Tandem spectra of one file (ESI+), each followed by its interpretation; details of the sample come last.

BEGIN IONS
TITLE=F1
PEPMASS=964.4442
213.128 736 C15H17O+
232.097 999 C13H14NO3+
265.123 451 C18H17O2+
318.149 755 C21H20NO2+
336.159 586 C21H22NO3+
346.144 461 C22H20NO3+
364.154 837 C22H22NO4+
382.165 505 C22H24NO5+
453.224 508
489.202 995 C28H29N2O6+
490.204 598
491.199 861
496.194 895
497.198 425
END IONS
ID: Likely formula C25H31NO8 ([2M+NH4]+, ion C50H66N3O16+). This ion alone may not settle the call. Confidence 0.74. Retention time: 10.8 min.

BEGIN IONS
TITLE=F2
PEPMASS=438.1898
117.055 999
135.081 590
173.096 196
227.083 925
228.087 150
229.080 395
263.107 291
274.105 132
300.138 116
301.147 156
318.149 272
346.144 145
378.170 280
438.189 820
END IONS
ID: Mass differences fit C2H4O2 to 378.170. Small ions: 117.055 C5H9O3+. No confident formula. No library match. Retention time: 10.8 min.

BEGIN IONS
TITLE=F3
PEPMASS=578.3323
76.040 231 C2H6NO2+
115.076 213 C6H11O2+
117.055 116 C5H9O3+
135.081 187 C9H11O+
158.081 192 C7H12NO3+
173.096 163 C12H13O+
209.117 114 C12H17O3+
215.180 207 C16H23+
229.160 120 C16H21O+
321.258 307 C24H33+
339.268 587 C24H35O+
340.272 155
414.300 999 C26H40NO3+
415.304 345
END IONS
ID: Likely formula C31H47NO9 ([M+H]+, ion C31H48NO9+). Confidence 0.81. Retention time: 10.8 min.

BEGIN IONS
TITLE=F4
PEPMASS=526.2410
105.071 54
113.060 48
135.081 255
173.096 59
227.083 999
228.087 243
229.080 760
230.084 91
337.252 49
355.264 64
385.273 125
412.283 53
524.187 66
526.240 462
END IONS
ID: Small ions: 105.071 C8H9+. Formula candidates: C27H37NNaO8+, score 0.10. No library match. Retention time: 10.8 min.

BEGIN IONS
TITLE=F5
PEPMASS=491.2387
121.065 790 C8H9O+
157.101 442 C12H13+
176.107 662 C11H14NO+
185.133 606 C14H17+
213.128 703 C15H17O+
232.097 999 C13H14NO3+
237.128 539 C17H17O+
263.107 425 C18H15O2+
265.123 638 C18H17O2+
281.117 590 C18H17O3+
318.149 612 C18H22O5+•
346.144 467 C22H20NO3+
364.154 667 C22H22NO4+
382.165 427 C22H24NO5+
END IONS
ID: Best ion formula, uncertain: C25H35N2O8+. Confidence 0.53. Retention time: 10.9 min.

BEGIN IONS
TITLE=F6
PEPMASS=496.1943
154.048 106 C5H9NNaO3+
227.084 87
332.111 346 C15H19NNaO6+
335.126 373 C19H20NaO4+
337.252 133
352.153 149 C19H23NNaO4+
355.263 548
356.267 110
418.163 110 C23H25NNaO5+
427.321 294
436.172 153 C23H27NNaO6+
445.334 100
466.147 90 C23H25NNaO8+
496.194 999 C25H31NNaO8+ precursor
END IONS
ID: Likely formula C25H31NO8 ([M+Na]+, ion C25H31NNaO8+). Confidence 0.96. Retention time: 10.9 min.
Candidates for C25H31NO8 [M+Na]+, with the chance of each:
- CC=C(C=C(C)C=C(C)C=CC=C(C)C(=O)C12OC1C(O)(CCOC(C)=O)NC2=O)C(=O)OC (in silico): 8%
- CC=C(C=C(C)C=C(C)C=CC=C(C)C(=O)C1(O)C(=O)NC2(CCOC(C)=O)OC21)C(=O)OC (in silico): 3%
- other: 89%

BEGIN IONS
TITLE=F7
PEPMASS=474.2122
100.113 999 C6H14N+
157.101 312 C12H13+
185.133 637 C14H17+
211.112 388 C15H15O+
213.127 730 C15H17O+
237.127 380 C17H17O+
239.106 329 C16H15O2+
253.123 318 C17H17O2+
263.107 416 C18H15O2+
265.123 516 C18H17O2+
318.149 615 C18H22O5+•
336.159 476 C21H22NO3+
346.144 379 C22H20NO3+
376.260 714
END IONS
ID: Best ion formula, uncertain: C25H32NO8+. Confidence 0.59. Retention time: 10.9 min.

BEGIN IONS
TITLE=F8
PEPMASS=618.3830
134.097 126 C9H12N+
135.100 55
234.149 14 C14H20NO2+
235.153 13 C10H20N4NaO+
262.145 12 C15H20NO3+
263.147 14 C11H20N4NaO2+
430.304 12
476.309 27
478.227 30 C20H33N5NaO7+
501.341 31
529.338 12
547.347 239 C27H48N4NaO6+
548.349 75
618.384 999 C30H53N5NaO7+ precursor
END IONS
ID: Best ion formula, uncertain: C30H53N5NaO7+. This ion alone may not settle the call. Confidence 0.51. Retention time: 10.9 min.

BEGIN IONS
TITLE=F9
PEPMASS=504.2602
72.082 144 C4H10N+
101.060 167 C5H9O2+
105.071 133 C8H9+
130.159 999 C8H20N+
154.050 430 C7H8NO3+
170.045 169 C7H8NO4+
185.133 212 C14H17+
189.091 138 C12H13O2+
211.113 126 C15H15O+
213.128 191 C15H17O+
239.108 145 C16H15O2+
336.160 126 C18H24O6+•
364.154 140 C19H24O7+•
486.358 165
END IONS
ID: Likely formula C27H37NO8 ([M+H]+, ion C27H38NO8+). A better scan would help confirm this. Confidence 0.80. Retention time: 10.9 min.

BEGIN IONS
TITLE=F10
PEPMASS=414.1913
157.101 147 C12H13+
170.045 242 C7H8NO4+
185.133 296 C14H17+
211.112 257 C15H15O+
213.128 999 C15H17O+
239.107 933 C16H15O2+
240.110 163
241.122 340 C16H17O2+
273.149 181 C17H21O3+
293.153 318 C20H21O2+
318.149 280 C21H20NO2+
336.160 357 C21H22NO3+
338.176 152 C21H24NO3+
364.154 138 C22H22NO4+
END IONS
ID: Likely formula C23H27NO6 ([M+H]+, ion C23H28NO6+). Confidence 0.81. Retention time: 10.9 min.

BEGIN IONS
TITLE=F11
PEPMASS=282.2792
69.071 48 C5H9+
81.071 66 C6H9+
83.086 55 C6H11+
89.061 44
95.086 61 C7H11+
117.055 46
135.081 65
212.107 63
228.101 51
252.269 109 C17H34N+
256.097 164
256.133 62
264.268 110 C18H34N+
282.279 999 C18H36NO+ precursor
END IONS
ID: Ion formula C18H36NO+; adduct and structure open. Confidence 0.99. Retention time: 10.9 min.

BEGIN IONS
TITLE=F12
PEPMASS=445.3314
101.061 252 C5H9O2+
105.071 239 C8H9+
127.076 381 C7H11O2+
135.081 207 C9H11O+
207.102 246 C12H15O3+
213.164 222 C16H21+
227.144 208 C16H19O+
319.243 342
337.253 696
355.263 999 C24H35O2+
356.266 331
427.321 685 C28H43O3+
428.325 243
445.331 824 C28H45O4+ precursor
END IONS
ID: Best ion formula, uncertain: C28H45O4+. Confidence 0.89. Retention time: 10.9 min.
Candidates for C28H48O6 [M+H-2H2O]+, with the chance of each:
- CCC(O)COC(=O)CCC(C)C1CCC2C3C(O)CC4CC(O)CCC4(C)C3CC(O)C12C: 7%
- CC(O)C(C)OC(=O)CCC(C)C1CCC2C3C(O)CC4CC(O)CCC4(C)C3CC(O)C12C: 7%
- CCC(CO)OC(=O)CCC(C)C1CCC2C3C(O)CC4CC(O)CCC4(C)C3CC(O)C12C: 5%
- other: 81%

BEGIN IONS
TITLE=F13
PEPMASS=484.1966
135.081 237 C9H11O+
185.133 144 C14H17+
209.117 126 C12H17O3+
211.112 107 C15H15O+
213.128 108 C15H17O+
227.083 999
228.087 149
229.080 299
239.107 130 C16H15O2+
263.107 79 C18H15O2+
265.123 115 C18H17O2+
318.149 110 C21H20NO2+
336.160 79 C21H22NO3+
346.143 77 C22H20NO3+
END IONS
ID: Likely formula C26H29NO8 ([M+H]+, ion C26H30NO8+). Confidence 0.76. Retention time: 10.9 min.

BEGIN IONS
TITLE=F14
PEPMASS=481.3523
105.071 549 C8H9+
117.055 459 C5H9O3+
135.081 901 C9H11O+
209.117 325
227.083 999
319.243 208
337.253 445
339.290 770 C21H39O3+
340.293 235
355.263 580
403.176 360
427.321 778 C28H43O3+
428.324 252
445.332 202 C28H45O4+
END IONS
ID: Ion formula C28H49O6+; adduct and structure open. Likely class: Steroids and steroid derivatives. Confidence 1.00. Retention time: 10.9 min.

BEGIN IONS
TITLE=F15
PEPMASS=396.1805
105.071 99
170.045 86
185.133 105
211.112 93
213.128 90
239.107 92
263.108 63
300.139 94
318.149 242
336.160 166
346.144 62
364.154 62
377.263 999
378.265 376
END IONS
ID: Best ion formula, uncertain: C23H26NO5+. Some main peaks are unassigned, so the spectrum may be mixed. Retention time: 11.0 min.

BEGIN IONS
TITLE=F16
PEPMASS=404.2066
90.056 220 C3H8NO2+
105.071 178 C8H9+
151.075 196 C9H11O2+
185.133 136 C14H17+
209.133 152 C16H17+
213.127 360 C15H17O+
227.143 152 C16H19O+
237.128 203 C17H17O+
241.122 311 C16H17O2+
255.138 999 C17H19O2+
256.141 197
265.123 163
283.133 718 C18H19O3+
284.136 169
END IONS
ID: Likely formula C22H29NO6 ([M+H]+, ion C22H30NO6+). Confidence 0.86. Retention time: 11.0 min.

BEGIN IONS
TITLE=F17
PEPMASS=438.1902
87.045 775 C4H7O2+
101.060 309 C5H9O2+
105.071 999 C8H9+
117.055 834 C5H9O3+
135.021 602
135.081 605 C9H11O+
227.083 511
263.106 518 C18H15O2+
300.139 376 C21H18NO+
301.147 360 C21H19NO+•
318.149 528 C21H20NO2+
328.133 278 C22H18NO2+
378.170 350 C23H24NO4+
438.188 699 C25H28NO6+ precursor
END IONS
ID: Likely formula C25H27NO6 ([M+H]+, ion C25H28NO6+). A better scan would help confirm this. Confidence 0.72. Retention time: 11.0 min.

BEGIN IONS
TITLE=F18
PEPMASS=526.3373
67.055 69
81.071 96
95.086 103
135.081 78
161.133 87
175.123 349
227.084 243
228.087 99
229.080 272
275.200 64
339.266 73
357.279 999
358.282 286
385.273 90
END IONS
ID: Small ions: 161.133 C12H17+, 95.086 C7H11+, 81.071 C6H9+, 67.055 C5H7+. No confident formula. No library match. Retention time: 11.0 min.

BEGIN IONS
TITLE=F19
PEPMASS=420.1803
135.081 85 C9H11O+
173.096 82 C12H13O+
227.084 68
273.091 98 C19H13O2+
300.138 566 C21H18NO+
301.145 509 C18H21O4+
302.150 116
313.111 104 C21H15NO2+•
328.133 390 C22H18NO2+
329.137 113
360.159 191 C23H22NO3+
361.166 84
376.259 999
377.262 190
END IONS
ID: Likely formula C25H25NO5 ([M+H]+, ion C25H26NO5+). A better scan would help confirm this. Confidence 0.72. Retention time: 11.0 min.

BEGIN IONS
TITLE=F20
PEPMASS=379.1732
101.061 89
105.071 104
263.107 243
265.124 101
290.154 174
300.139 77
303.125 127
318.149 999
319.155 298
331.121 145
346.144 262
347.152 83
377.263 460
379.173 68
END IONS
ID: Reads as metal adduct ion. Confidence 0.51. Retention time: 11.0 min.

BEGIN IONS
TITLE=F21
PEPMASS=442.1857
55.019 419 C3H3O+
87.045 895 C4H7O2+
105.071 641 C8H9+
121.065 721 C8H9O+
185.097 317 C13H13O+
211.111 299 C15H15O+
213.127 364 C15H17O+
237.128 622 C17H17O+
265.122 999 C18H17O2+
318.150 393 C21H20NO2+
326.186 341
346.143 377
355.263 539
384.085 652
END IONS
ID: Likely formula C24H27NO7 ([M+H]+, ion C24H28NO7+). Confidence 0.76. Retention time: 11.0 min.

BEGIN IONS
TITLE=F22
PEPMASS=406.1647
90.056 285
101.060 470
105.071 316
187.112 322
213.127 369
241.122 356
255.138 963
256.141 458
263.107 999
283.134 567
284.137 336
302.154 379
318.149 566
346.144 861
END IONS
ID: Mass differences fit C2H4O2 to 346.144. Small ions: 105.071 C8H9+, 101.060 C5H9O2+, 90.056 C3H8NO2+. Formula candidates: C16H28N3O7S+, score 0.10. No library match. Retention time: 11.0 min.

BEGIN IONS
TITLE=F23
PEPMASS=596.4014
72.082 999 C4H10N+
86.097 515 C5H12N+
161.092 167 C6H13N2O3+
185.129 144 C9H17N2O2+
185.164 66
196.170 60 C12H22NO+
213.160 89 C11H21N2O2+
224.165 180 C13H22NO2+
242.175 77
295.238 157 C17H31N2O2+
323.233 391 C18H31N2O3+
324.236 90
341.244 218 C18H33N2O4+
342.248 60
END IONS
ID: Likely formula C30H53N5O7 ([M+H]+, ion C30H54N5O7+). A better scan would help confirm this. Confidence 0.79. Retention time: 11.1 min.

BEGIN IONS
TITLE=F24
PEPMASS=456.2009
185.133 926 C14H17+
211.112 298 C15H15O+
213.128 216 C15H17O+
237.127 422 C17H17O+
239.106 679 C16H15O2+
245.154 270 C16H21O2+
263.107 286 C18H15O2+
265.122 999 C18H17O2+
267.137 295 C18H19O2+
318.149 563 C21H20NO2+
336.160 281 C21H22NO3+
346.144 303 C22H20NO3+
364.154 224 C22H22NO4+
378.170 314 C23H24NO4+
END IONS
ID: Likely formula C25H29NO7 ([M+H]+, ion C25H30NO7+). Confidence 0.82. Retention time: 11.1 min.

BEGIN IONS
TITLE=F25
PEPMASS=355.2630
81.071 185 C6H9+
95.086 136 C7H11+
101.060 118 C5H9O2+
105.071 453 C8H9+
109.102 143 C8H13+
121.065 671 C8H9O+
135.117 133 C10H15+
147.117 132 C11H15+
151.039 117
161.133 130 C12H17+
213.164 118 C16H21+
247.170 157 C16H23O2+
308.901 289
355.263 999 C24H35O2+ precursor
END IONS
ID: Likely formula C24H38O4 ([M+H-2H2O]+, ion C24H35O2+). Confidence 0.74. Retention time: 11.1 min.
Candidates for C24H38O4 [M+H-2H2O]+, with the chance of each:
- Apocholic acid, CC(CCC(=O)O)C1CCC2=C3CCC4CC(O)CCC4(C)C3CC(O)C21C: 21%
- CC(CCC(=O)O)C1CCC2C3C(O)CC4CCC=CC4(C)C3CC(O)C12C: 12%
- other: 67%

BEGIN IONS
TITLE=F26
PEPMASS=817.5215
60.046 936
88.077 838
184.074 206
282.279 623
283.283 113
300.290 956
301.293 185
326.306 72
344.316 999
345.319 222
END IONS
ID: Small ions: 88.077 C4H10NO+, 60.046 C2H6NO+. No confident formula. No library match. Retention time: 11.1 min.

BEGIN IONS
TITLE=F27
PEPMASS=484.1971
135.081 220 C9H11O+
165.091 999 C10H13O2+
166.094 111
173.096 209 C12H13O+
181.086 168 C10H13O3+
185.133 208 C14H17+
211.112 172 C15H15O+
213.128 186 C15H17O+
227.083 780
229.081 247
239.107 222 C16H15O2+
263.106 114 C18H15O2+
265.122 178 C18H17O2+
318.149 160 C21H20NO2+
END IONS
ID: Likely formula C26H29NO8 ([M+H]+, ion C26H30NO8+). A better scan would help confirm this. Confidence 0.79. Retention time: 11.1 min.

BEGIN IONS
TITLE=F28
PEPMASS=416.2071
89.060 293
157.101 248 C12H13+
170.045 267 C7H8NO4+
185.133 541 C14H17+
211.112 307 C15H15O+
213.128 999 C15H17O+
214.132 267
239.107 691 C16H15O2+
240.110 320
241.122 534 C16H17O2+
320.166 305 C21H22NO2+
336.161 346 C21H22NO3+
338.176 269 C21H24NO3+
366.170 248 C22H24NO4+
END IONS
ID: Tentatively CC=C(C=C(C)C=C(C)C=CC=C(C)C(=O)C1C(=O)NC2(O)CCOC12)C(=O)OC or a related isomer (C23H29NO6, [M+H]+). Confidence 0.51. Retention time: 11.1 min.
Candidates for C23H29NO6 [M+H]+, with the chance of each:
- CC=C(C=C(C)C=C(C)C=CC=C(C)C(=O)C1C(=O)NC2(O)CCOC12)C(=O)OC: 41%
- other: 59%

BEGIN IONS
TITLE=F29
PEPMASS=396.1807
115.076 178 C6H11O2+
170.045 334 C7H8NO4+
185.133 811 C14H17+
211.112 436 C15H15O+
213.128 348 C15H17O+
239.107 449 C16H15O2+
253.123 181 C17H17O2+
263.107 388 C18H15O2+
281.118 187 C18H17O3+
318.149 433 C21H20NO2+
336.159 377 C21H22NO3+
346.145 196 C22H20NO3+
377.262 999
378.266 325
END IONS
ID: Likely formula C23H25NO5 ([M+H]+, ion C23H26NO5+). Confidence 0.80. Retention time: 11.1 min.

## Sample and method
Organism: Fusarium fujikuroi
Mass spectrometer: Q Exactive
Medium: low-nitrogen ICI medium (6 mM NH4NO3)
Material: culture extract
Treatment: unconditioned medium control
Title: Fusarium
